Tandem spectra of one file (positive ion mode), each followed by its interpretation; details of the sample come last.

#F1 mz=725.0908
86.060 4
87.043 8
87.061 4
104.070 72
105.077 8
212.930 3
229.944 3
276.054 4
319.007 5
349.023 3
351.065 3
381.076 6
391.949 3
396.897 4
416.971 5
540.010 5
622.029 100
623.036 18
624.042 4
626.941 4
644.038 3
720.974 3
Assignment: Small ions: 104.070 C4H10NO2+, 87.043 C4H7O2+. No formula scored well. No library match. It comes off at 0.3 min.

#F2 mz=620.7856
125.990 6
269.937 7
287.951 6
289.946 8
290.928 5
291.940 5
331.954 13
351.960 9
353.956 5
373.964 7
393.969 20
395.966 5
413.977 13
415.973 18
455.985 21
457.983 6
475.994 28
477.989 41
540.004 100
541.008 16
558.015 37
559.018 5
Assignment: Reads as inorganic or metal-containing ion. It comes off at 2.4 min.

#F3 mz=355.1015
77.907 4
83.047 5
89.038 5 C7H5+
91.054 6 C7H7+
111.047 11
117.035 5 C8H5O+
119.047 5
135.042 32
136.053 5
145.029 15 C9H5O2+
146.035 5
153.956 5
163.038 100 C9H7O3+
164.042 11
165.045 7
181.044 5
193.054 4
199.020 5
277.873 4
279.041 4
303.049 6 C15H11O7+ loss of CH8O2
314.216 4
Assignment: Ion C16H19O9+, likely [M+H]+ of C16H18O9; structure open. Class: Cinnamic acids and derivatives. It comes off at 4.0 min.
Ranked candidates for C16H18O9 [M+H]+: O=COC1(O)CC(O)C(O)C(OC(=O)C=Cc2ccc(O)c(O)c2)C1: 15%; Chlorogenic Acid, O=C(C=Cc1ccc(O)c(O)c1)OC1CC(O)(C(=O)O)CC(O)C1O: 6%; something else: 79%

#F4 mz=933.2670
140.069 10
162.056 30
203.054 10 C8H11O6+
221.069 11
247.175 9
287.970 12
316.894 9
317.066 100 C16H13O7+
318.073 27 C16H14O7+•
320.201 9
430.902 11
433.933 10
472.754 9
479.119 18 C22H23O12+
482.924 10
648.693 9
660.020 10
706.489 14
708.938 9
771.218 19
771.268 9
772.223 14
Assignment: [M]+ of C43H49O23; probably Petunidin-3-coumaroyl rutinoside-5-glucoside, COc1cc(-c2[o+]c3cc(O)cc(OC4OC(CO)C(O)C(O)C4O)c3cc2OC2OC(COC3OC(C)C(OC(=O)C=Cc4ccc(O)cc4)C(O)C3O)C(O)C(O)C2O)cc(O)c1O or a near isomer. It comes off at 4.8 min.
Ranked candidates: Petunidin-3-coumaroyl rutinoside-5-glucoside, COc1cc(-c2[o+]c3cc(O)cc(OC4OC(CO)C(O)C(O)C4O)c3cc2OC2OC(COC3OC(C)C(OC(=O)C=Cc4ccc(O)cc4)C(O)C3O)C(O)C(O)C2O)cc(O)c1O as [M]+: 43%; COc1cc(-c2[o+]c3cc(O)cc(OC4OC(CO)C(O)C(O)C4O)c3cc2OC2OC(COC3OC(C)C(O)C(O)C3O)C(O)C(OC(=O)C=Cc3ccc(O)cc3)C2O)cc(O)c1O as [M]+: 10%; COc1cc(-c2[o+]c3cc(O)cc(OC4OC(O)C(O)C(O)C4CO)c3cc2OC2OC(COC3OC(C)C(OC(=O)C=Cc4ccc(O)cc4)C(O)C3O)C(O)C(O)C2O)cc(O)c1O as [M]+: 7%; COc1cc(-c2oc3cc(=O)cc(OC4OC(CO)C(O)C(O)C4O)c-3cc2OC2OC(COC3OC(C)C(OC(=O)C=Cc4ccc(O)cc4)C(O)C3O)C(O)C(O)C2O)cc(O)c1O as [M+H]+: 4%; something else: 36%

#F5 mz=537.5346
155.966 6
202.058 6
204.101 7
281.294 26 C18H37N2+
282.280 100 C18H36NO+
283.284 21
285.274 6
299.130 6
299.308 27
300.059 8
300.306 16
310.306 6
320.842 6
325.808 8
336.802 12
386.895 8
402.234 7
445.141 8
477.065 8
514.053 6
535.337 10
535.383 9
Assignment: Ion C34H69N2O2+, likely [M+H]+ of C34H68N2O2; structure open. A better scan would help confirm this. It comes off at 12.4 min.
Ranked candidates for C34H68N2O2 [M+H]+: N-[2-(hexadecanoylamino)ethyl]hexadecanamide, CCCCCCCCCCCCCCCC(=O)NCCNC(=O)CCCCCCCCCCCCCCC: 23%; 2-hexyl-N-[2-(2-hexyldecanoylamino)ethyl]decanamide, CCCCCCCCC(CCCCCC)C(=O)NCCNC(=O)C(CCCCCC)CCCCCCCC: 4%; something else: 73%

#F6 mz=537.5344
137.098 4
140.959 4
167.976 3
202.056 4
203.046 3
219.010 3
221.232 4
240.883 4
244.080 3
255.049 4
281.292 22
282.280 100 C18H36NO+
283.282 28
284.296 4 C18H38NO+
286.359 6
299.307 19 C18H39N2O+
300.306 5
310.308 6 C20H40NO+
337.993 3
380.174 3
535.324 7
537.536 6 C34H69N2O2+ (precursor)
Assignment: Ion C34H69N2O2+, likely [M+H]+ of C34H68N2O2; structure open. A better scan would help confirm this. It comes off at 12.4 min.
Ranked candidates for C34H68N2O2 [M+H]+: N-[2-(hexadecanoylamino)ethyl]hexadecanamide, CCCCCCCCCCCCCCCC(=O)NCCNC(=O)CCCCCCCCCCCCCCC: 32%; 2-hexyl-N-[2-(2-hexyldecanoylamino)ethyl]decanamide, CCCCCCCCC(CCCCCC)C(=O)NCCNC(=O)C(CCCCCC)CCCCCCCC: 4%; something else: 64%

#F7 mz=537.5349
133.100 3
137.100 3
140.066 2
147.072 3
182.898 3
203.040 2
209.083 3
267.274 2
281.297 22 C18H37N2+
282.279 100 C18H36NO+
282.333 3
283.281 21
284.288 4
284.344 3
299.306 38 C18H39N2O+
310.319 3
310.344 3
355.087 3
371.155 3
400.048 4
535.314 6
537.529 5 C34H69N2O2+ (precursor)
Assignment: Ion C34H69N2O2+, likely [M+H]+ of C34H68N2O2; structure open. A better scan would help confirm this. It comes off at 12.4 min.
Ranked candidates for C34H68N2O2 [M+H]+: N-[2-(hexadecanoylamino)ethyl]hexadecanamide, CCCCCCCCCCCCCCCC(=O)NCCNC(=O)CCCCCCCCCCCCCCC: 18%; something else: 82%

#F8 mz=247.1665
83.058 7
95.057 11
107.063 19
108.064 5
110.026 7
124.058 9
124.087 100 C6H10N3+
124.115 6
134.056 5
134.074 9
135.098 8
147.017 9
148.087 24 C8H10N3+ loss of C4H9N3
150.090 8
150.185 8
163.047 6
165.115 9 C8H13N4+ loss of C4H6N2
185.104 9
189.113 7 C10H13N4+ loss of C2H6N2
203.121 8
205.105 5
230.140 7 C12H16N5+ loss of NH3
Assignment: Composition C12H19N6+; not identified further. A better scan would help confirm this. It comes off at 12.6 min.

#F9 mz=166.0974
83.061 7 C4H7N2+ loss of C4H5NO
98.043 3
103.057 4
106.062 6
107.060 14 C6H7N2+ loss of C2H5NO
108.070 3
109.074 11
121.072 4
123.093 6
124.086 100 C6H10N3+ loss of C2H2O
125.085 4
141.066 4
147.082 4
148.089 5
149.072 4
150.090 4
Assignment: Best ion formula, uncertain: C8H12N3O+. A better scan would help confirm this. It comes off at 13.9 min.

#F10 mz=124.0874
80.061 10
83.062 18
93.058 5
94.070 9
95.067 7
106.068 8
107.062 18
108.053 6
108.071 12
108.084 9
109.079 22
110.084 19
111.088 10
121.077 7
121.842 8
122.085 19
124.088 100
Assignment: Best ion formula, uncertain: C6H10N3+. It comes off at 15.0 min.

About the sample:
Acquired on: maXis Impact
Study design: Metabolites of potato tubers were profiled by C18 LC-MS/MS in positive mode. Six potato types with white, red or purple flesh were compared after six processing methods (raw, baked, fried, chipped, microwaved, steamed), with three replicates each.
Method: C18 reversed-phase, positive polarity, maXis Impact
Run type: blank
Dataset: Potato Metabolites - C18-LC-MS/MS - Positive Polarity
